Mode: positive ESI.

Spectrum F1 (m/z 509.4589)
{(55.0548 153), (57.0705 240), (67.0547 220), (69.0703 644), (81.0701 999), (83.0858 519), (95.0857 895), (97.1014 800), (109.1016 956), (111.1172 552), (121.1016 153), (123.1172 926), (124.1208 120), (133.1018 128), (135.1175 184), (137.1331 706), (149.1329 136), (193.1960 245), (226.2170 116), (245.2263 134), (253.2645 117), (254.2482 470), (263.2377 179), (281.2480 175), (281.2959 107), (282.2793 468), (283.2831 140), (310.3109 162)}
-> Small ions: 149.1329 C11H17+, 137.1331 C10H17+, 133.1018 C10H13+, 123.1172 C9H15+, 111.1172 C8H15+, 109.1016 C8H13+, 97.1014 C7H13+, 95.0857 C7H11+, 83.0858 C6H11+, 81.0701 C6H9+, 69.0703 C5H9+, 67.0547 C5H7+, 57.0705 C4H9+, 55.0548 C4H7+. Formula candidates: C32H61O4+ (87% of fragment height). Observed at 6.0 min.

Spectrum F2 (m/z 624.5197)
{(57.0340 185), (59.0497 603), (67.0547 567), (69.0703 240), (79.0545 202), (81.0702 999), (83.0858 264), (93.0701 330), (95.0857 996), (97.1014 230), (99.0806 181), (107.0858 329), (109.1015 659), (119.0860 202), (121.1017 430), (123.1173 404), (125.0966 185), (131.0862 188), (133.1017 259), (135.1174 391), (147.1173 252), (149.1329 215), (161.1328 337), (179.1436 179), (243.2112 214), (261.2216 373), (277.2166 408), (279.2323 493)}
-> C37H70NO6+; most likely C37H66O6 as [M+NH4]+. No structure assigned. Observed at 6.1 min.
Peak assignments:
  57.0340 C3H5O+
  59.0497 C3H7O+
  67.0547 C5H7+
  69.0703 C5H9+
  79.0545 C6H7+
  81.0702 C6H9+
  83.0858 C6H11+
  93.0701 C7H9+
  95.0857 C7H11+
  97.1014 C7H13+
  99.0806 C6H11O+
  107.0858 C8H11+
  109.1015 C8H13+
  119.0860 C9H11+
  123.1173 C9H15+
  125.0966 C8H13O+
  131.0862 C10H11+
  133.1017 C10H13+
  147.1173 C11H15+
  149.1329 C11H17+
  161.1328 C12H17+
  179.1436 C12H19O+
  243.2112 C18H27+
  261.2216 C18H29O+
  277.2166 C18H29O2+
  279.2323 C18H31O2+

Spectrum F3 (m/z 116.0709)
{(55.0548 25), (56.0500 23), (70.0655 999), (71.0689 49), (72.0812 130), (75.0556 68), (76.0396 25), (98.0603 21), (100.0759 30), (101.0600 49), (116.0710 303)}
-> Tentatively Proline, O=C(O)C1CCCN1 (C5H9NO2, [M+H]+). Observed at 5.8 min.
Peak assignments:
  70.0655 C4H8N+ (loss of CH2O2)
  72.0812 C4H10N+ (loss of CO2)
  116.0710 C5H10NO2+ (precursor)
Candidates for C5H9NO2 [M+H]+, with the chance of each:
  Proline, O=C(O)C1CCCN1 62%
  2-(prop-1-enylamino)acetic acid, CC=CNCC(=O)O 5%
  not listed 33%

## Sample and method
Organism or sample type: Mus musculus
MS platform: Q-Exactive
Preparation in this study: Fecal pellets extracted in 50:50 methanol-water, dried, resuspended; Vanquish UPLC with C18 Kinetex column, Q Exactive, water/acetonitrile with 0.1% formic acid.
Material: feces
Project: assorted dataset
Repository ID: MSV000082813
